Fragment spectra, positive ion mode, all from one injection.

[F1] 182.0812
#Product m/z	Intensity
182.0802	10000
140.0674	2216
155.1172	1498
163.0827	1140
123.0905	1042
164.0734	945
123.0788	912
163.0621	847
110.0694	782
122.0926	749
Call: Ion formula probably C9H12NO3+. Retention 448 s.

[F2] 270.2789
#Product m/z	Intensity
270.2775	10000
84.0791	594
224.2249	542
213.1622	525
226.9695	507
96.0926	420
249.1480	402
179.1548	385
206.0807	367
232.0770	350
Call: Ion formula C17H36NO+; adduct and structure open. This scan alone may not settle the call. Retention 448 s.

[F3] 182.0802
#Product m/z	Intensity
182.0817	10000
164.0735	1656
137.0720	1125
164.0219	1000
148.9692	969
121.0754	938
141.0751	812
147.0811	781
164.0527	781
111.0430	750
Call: Ion formula C9H12NO3+; adduct and structure open. This scan alone may not settle the call. Retention 448 s.

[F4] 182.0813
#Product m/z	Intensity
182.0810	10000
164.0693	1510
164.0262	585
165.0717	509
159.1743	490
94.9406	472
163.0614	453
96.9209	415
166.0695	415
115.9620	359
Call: Mass differences fit H2O to 164.0693. Likely formula C9H11NO3 ([M+H]+, ion C9H12NO3+). Retention 449 s.

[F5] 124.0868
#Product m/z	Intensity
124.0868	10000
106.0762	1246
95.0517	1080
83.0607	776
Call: Ion formula probably C6H10N3+. Retention 463 s.

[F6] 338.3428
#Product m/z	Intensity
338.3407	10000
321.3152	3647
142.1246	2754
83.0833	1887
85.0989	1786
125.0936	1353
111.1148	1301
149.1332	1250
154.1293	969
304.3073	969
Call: Mass differences fit NH3 to 321.3152. A weak lead: FA 22:1 amide, C22H43NO, [M+H]+. Retention 464 s.

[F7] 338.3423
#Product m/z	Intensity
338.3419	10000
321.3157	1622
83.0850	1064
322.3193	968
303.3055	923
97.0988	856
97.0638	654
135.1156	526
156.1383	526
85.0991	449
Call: Mass differences fit NH3 to 321.3157. Ion formula C22H44NO+; adduct and structure open. Retention 465 s.

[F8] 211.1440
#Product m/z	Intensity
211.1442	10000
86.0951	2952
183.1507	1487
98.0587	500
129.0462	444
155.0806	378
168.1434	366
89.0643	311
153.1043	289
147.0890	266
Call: Mass differences fit C4H8 to 155.0806. Likely formula C11H18N2O2 ([M+H]+, ion C11H19N2O2+). Class: Carboxylic acids and derivatives. Estimated probability 0.87. Retention 472 s.
Ranked candidates for C11H18N2O2 [M+H]+: Cyclo(proline-leucine), CC(C)CC1NC(=O)C2CCCN2C1=O, p=21%; none of these, p=79%

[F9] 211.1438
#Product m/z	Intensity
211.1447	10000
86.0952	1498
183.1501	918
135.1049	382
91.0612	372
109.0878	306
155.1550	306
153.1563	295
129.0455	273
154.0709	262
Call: Likely formula C11H18N2O2 ([M+H]+, ion C11H19N2O2+). Retention 473 s.

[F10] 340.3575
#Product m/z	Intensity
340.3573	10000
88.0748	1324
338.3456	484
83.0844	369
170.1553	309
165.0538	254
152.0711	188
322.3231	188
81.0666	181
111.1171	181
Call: Likely formula C22H45NO ([M+H]+, ion C22H46NO+). Retention 479 s.

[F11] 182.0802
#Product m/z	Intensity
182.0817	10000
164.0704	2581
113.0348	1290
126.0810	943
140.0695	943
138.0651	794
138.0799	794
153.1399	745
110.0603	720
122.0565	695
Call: Mass differences fit C2H2O to 140.0695. Ion formula probably C9H12NO3+. This scan alone may not settle the call. Retention 481 s.

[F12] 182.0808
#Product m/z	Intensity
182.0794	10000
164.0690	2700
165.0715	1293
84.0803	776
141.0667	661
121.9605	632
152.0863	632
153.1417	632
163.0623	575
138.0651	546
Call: Mass differences fit H2O to 164.0690. Ion formula probably C9H12NO3+. This scan alone may not settle the call. Retention 482 s.

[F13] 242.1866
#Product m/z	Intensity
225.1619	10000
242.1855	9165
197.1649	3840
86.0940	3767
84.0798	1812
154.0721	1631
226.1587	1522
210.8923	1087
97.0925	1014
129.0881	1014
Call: Mass differences fit CH3NO to 197.1649. Ion formula probably C12H24N3O2+. This scan alone may not settle the call. Retention 483 s.

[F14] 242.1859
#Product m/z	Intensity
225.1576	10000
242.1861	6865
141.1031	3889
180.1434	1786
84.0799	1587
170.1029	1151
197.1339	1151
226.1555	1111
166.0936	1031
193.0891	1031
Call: Mass differences fit NH3 to 225.1576. Ion formula probably C12H24N3O2+. Retention 484 s.

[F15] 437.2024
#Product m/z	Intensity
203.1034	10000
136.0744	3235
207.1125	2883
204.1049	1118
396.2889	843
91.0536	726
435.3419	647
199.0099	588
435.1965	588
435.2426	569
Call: Likely formula C20H28N4O7 ([M+H]+, ion C20H29N4O7+). Estimated probability 0.89. Retention 485 s.
Ranked candidates for C20H28N4O7 [M+H]+: CC(N)C(=O)NC(Cc1ccc(O)cc1)C(=O)N1CCCC1C(=O)NC(CO)C(=O)O (in silico), p=21%; none of these, p=79%

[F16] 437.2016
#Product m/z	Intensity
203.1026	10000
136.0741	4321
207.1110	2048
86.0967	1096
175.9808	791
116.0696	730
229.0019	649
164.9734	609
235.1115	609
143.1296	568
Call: Likely formula C20H28N4O7 ([M+H]+, ion C20H29N4O7+). Estimated probability 0.89. Retention 488 s.
Ranked candidates for C20H28N4O7 [M+H]+: CC(N)C(=O)NC(Cc1ccc(O)cc1)C(=O)N1CCCC1C(=O)NC(CO)C(=O)O (in silico), p=21%; none of these, p=79%

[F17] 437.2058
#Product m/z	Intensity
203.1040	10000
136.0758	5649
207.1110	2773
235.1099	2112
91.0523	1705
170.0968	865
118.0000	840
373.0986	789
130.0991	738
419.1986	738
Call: Likely formula C20H28N4O7 ([M+H]+, ion C20H29N4O7+). This scan alone may not settle the call. Estimated probability 0.86. Retention 489 s.
Ranked candidates for C20H28N4O7 [M+H]+: CC(N)C(=O)NC(Cc1ccc(O)cc1)C(=O)N1CCCC1C(=O)NC(CO)C(=O)O (in silico), p=17%; none of these, p=83%

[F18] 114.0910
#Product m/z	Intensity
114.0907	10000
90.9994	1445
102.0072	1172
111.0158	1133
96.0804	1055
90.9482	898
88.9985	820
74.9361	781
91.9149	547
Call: Mass differences fit H2O to 96.0804. Likely formula C6H11NO ([M+H]+, ion C6H12NO+). Retention 490 s.

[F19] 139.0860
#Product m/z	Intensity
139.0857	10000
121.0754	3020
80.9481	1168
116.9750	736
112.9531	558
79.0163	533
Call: Mass differences fit H2O to 121.0754. Likely formula C7H10N2O ([M+H]+, ion C7H11N2O+). Estimated probability 0.71. Retention 494 s.
Ranked candidates for C7H10N2O [M+H]+: 6-methyl-6,7-dihydro-5H-pyrrolo[1,2-a]imidazol-7-ol, CC1Cn2ccnc2C1O, p=15%; (5-cyclopropyl-1H-imidazol-2-yl)methanol, OCc1ncc(C2CC2)[nH]1, p=5%; none of these, p=80%

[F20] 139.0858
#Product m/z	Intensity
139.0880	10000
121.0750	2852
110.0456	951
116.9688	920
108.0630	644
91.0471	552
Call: Mass differences fit H2O to 121.0750. Fragments with one fitting formula: 121.0750 C7H9N2+. Retention 494 s.

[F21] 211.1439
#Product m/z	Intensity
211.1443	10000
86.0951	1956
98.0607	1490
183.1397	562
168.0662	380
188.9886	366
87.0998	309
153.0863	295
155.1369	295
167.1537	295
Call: Mass differences fit CO2 to 167.1537. Likely formula C11H18N2O2 ([M+H]+, ion C11H19N2O2+). Retention 498 s.

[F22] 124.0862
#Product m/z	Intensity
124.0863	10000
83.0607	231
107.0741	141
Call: Ion formula probably C6H10N3+. This scan alone may not settle the call. Estimated probability 0.86. Retention 499 s.

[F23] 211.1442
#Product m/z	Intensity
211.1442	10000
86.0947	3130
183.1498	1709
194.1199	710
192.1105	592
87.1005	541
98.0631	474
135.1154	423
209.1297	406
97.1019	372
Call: Ion formula C11H19N2O2+; adduct and structure open. Retention 504 s.

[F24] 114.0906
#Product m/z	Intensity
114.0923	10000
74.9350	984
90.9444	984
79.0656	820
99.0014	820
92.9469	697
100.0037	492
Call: Ion formula probably C6H12NO+. Retention 505 s.

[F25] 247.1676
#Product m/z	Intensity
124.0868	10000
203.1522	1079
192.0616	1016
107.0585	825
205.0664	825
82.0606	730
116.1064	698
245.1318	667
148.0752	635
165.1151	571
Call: Ion formula C12H19N6+; adduct and structure open. This scan alone may not settle the call. Estimated probability 0.97. Retention 509 s.

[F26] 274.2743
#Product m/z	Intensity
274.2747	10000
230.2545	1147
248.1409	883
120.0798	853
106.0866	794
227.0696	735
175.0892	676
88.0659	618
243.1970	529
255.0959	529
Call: Ion formula C16H36NO2+; adduct and structure open. Retention 511 s.

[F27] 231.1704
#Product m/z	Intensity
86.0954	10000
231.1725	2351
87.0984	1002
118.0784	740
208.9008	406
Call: [M+H]+ of C11H22N2O3; a weak lead is H-Ile-Val-OH, CCC(C)C(N)C(=O)NC(C(=O)O)C(C)C or something close to it. Class: Carboxylic acids and derivatives. This scan alone may not settle the call. Estimated probability 0.54. Retention 512 s.
Ranked candidates for C11H22N2O3 [M+H]+: H-Ile-Val-OH, CCC(C)C(N)C(=O)NC(C(=O)O)C(C)C, p=47%; Leucylvaline, CC(C)CC(N)C(=O)NC(C(=O)O)C(C)C, p=6%; none of these, p=47%

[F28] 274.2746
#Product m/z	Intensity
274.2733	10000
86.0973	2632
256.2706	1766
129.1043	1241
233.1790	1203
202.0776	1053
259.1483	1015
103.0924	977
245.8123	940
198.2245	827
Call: Ion formula probably C16H36NO2+. This scan alone may not settle the call. Retention 513 s.

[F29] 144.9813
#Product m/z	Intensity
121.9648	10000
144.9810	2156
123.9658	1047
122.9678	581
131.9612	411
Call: Likely inorganic or metal-containing ion. Estimated probability 0.80. Retention 513 s.

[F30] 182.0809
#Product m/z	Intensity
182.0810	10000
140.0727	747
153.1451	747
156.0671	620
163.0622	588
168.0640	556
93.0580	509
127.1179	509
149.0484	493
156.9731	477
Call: Likely formula C9H11NO3 ([M+H]+, ion C9H12NO3+). Retention 513 s.

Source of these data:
Acquired on: maXis 4G
Run type: blank
Study: AMG Bloom Attack
